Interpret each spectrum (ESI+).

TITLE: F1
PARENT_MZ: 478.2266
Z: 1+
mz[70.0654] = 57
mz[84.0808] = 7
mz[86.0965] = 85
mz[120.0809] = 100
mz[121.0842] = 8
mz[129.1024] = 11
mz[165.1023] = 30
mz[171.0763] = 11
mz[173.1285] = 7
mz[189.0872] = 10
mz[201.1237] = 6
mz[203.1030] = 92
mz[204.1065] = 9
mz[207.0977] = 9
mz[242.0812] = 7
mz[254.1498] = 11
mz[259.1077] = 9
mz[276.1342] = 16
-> Fragments with one fitting formula: 173.1285 C8H17N2O2+, 171.0763 C7H11N2O3+, 165.1023 C9H13N2O+, 129.1024 C6H13N2O+, 120.0809 C8H10N+, 86.0965 C5H12N+, 84.0808 C5H10N+, 70.0654 C4H8N+. Retention time: 46 s.

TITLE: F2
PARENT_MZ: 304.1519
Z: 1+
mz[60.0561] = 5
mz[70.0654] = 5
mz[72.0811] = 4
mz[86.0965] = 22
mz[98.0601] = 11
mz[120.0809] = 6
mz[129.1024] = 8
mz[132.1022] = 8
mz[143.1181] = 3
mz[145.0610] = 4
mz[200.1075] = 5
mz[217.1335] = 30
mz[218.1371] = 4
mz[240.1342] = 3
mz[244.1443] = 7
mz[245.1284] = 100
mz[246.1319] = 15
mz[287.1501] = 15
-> Fragments with one fitting formula: 132.1022 C6H14NO2+, 129.1024 C6H13N2O+, 120.0809 C8H10N+, 98.0601 C5H8NO+, 86.0965 C5H12N+. Retention time: 55 s.

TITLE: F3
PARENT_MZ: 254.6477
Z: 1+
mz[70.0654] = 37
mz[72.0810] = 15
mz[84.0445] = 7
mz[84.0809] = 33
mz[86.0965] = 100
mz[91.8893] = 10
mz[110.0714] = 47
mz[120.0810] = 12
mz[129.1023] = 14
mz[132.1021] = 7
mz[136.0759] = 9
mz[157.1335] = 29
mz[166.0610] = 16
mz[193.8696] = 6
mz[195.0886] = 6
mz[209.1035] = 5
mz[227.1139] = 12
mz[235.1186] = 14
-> Not annotated. Retention time: 108 s.

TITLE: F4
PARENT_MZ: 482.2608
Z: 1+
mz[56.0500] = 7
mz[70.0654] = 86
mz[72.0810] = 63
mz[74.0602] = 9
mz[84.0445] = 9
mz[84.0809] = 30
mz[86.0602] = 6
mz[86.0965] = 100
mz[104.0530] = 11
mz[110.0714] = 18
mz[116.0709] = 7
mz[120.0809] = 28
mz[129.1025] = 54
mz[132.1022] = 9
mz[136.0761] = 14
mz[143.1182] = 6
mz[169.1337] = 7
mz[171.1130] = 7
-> Ion formula probably C22H36N5O7+. This ion alone may not settle the call. Retention time: 152 s.
Annotated peaks: m/z 56.0500 C3H6N+; m/z 70.0654 C4H8N+; m/z 72.0810 C4H10N+; m/z 74.0602 C3H8NO+; m/z 84.0445 C4H6NO+; m/z 84.0809 C5H10N+; m/z 86.0602 C4H8NO+; m/z 86.0965 C5H12N+; m/z 110.0714 C5H8N3+; m/z 116.0709 C5H10NO2+; m/z 120.0809 C8H10N+; m/z 129.1025 C6H13N2O+; m/z 132.1022 C6H14NO2+; m/z 136.0761 C8H10NO+; m/z 143.1182 C7H15N2O+; m/z 169.1337 C9H17N2O+; m/z 171.1130 C8H15N2O2+

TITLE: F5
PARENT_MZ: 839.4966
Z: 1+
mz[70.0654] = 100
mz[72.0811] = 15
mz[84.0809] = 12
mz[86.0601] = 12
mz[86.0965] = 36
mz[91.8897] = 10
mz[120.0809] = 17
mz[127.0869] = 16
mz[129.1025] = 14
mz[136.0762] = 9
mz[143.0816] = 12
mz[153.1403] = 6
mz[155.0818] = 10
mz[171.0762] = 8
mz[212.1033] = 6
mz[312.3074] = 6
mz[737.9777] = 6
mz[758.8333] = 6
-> Fragments with one fitting formula: 171.0762 C7H11N2O3+, 155.0818 C7H11N2O2+, 143.0816 C6H11N2O2+, 136.0762 C8H10NO+, 129.1025 C6H13N2O+, 127.0869 C6H11N2O+, 120.0809 C8H10N+, 86.0965 C5H12N+, 86.0601 C4H8NO+, 84.0809 C5H10N+, 72.0811 C4H10N+, 70.0654 C4H8N+. Retention time: 180 s.

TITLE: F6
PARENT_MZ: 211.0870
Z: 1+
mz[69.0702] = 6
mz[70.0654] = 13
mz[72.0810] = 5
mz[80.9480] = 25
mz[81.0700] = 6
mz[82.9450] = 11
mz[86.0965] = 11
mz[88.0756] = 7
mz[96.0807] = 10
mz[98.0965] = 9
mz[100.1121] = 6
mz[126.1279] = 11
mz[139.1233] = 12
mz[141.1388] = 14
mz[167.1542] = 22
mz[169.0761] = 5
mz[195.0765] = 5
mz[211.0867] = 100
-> Mass differences fit C2H2O to 169.0761. Fragments with one fitting formula: 88.0756 C4H10NO+, 81.0700 C6H9+, 72.0810 C4H10N+, 70.0654 C4H8N+, 69.0702 C5H9+. Retention time: 245 s.

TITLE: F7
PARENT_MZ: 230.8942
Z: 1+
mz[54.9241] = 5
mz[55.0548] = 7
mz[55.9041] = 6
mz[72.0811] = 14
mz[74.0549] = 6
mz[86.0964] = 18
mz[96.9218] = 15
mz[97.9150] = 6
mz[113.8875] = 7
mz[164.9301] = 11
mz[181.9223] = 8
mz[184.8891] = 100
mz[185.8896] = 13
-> Reads as inorganic or metal-containing ion. A better scan would help confirm this. Retention time: 409 s.

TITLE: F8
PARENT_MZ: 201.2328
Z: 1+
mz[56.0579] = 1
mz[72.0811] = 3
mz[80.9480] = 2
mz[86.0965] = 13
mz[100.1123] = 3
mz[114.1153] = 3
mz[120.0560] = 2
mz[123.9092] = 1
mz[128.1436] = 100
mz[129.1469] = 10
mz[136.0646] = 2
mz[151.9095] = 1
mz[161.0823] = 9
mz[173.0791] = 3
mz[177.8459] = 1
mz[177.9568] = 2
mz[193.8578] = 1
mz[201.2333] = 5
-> Ion C12H29N2+, likely [M+H]+ of C12H28N2; structure open. Class: Organonitrogen compounds. Retention time: 496 s.
Annotated peaks: m/z 86.0965 C5H12N+; m/z 128.1436 C8H18N+ loss of C4H11N; m/z 201.2333 C12H29N2+ precursor
Possible structures for C12H28N2 [M+H]+ (probability): N,N,N',N'-tetraethylbutane-1,4-diamine, CCN(CC)CCCCN(CC)CC 0.18; other 0.82

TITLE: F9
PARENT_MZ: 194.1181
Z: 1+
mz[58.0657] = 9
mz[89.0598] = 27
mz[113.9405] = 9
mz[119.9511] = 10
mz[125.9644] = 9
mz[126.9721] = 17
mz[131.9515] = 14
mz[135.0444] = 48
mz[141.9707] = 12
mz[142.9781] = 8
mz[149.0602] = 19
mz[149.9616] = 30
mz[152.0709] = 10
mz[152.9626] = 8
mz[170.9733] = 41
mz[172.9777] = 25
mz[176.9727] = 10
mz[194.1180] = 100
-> Ion formula probably C11H16NO2+. A better scan would help confirm this. Retention time: 589 s.

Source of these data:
Species: Clostridium histolytica
Instrument: Q Exactive
Preparation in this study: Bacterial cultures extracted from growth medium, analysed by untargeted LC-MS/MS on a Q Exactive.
This injection: material: bacterial culture; time: 0 h; treatment: bile acids added; strain: G900142225 | Hathewaya histolytica AO25
Dataset: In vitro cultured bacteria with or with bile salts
Keywords: Bile acids, Mono-culture
Accession: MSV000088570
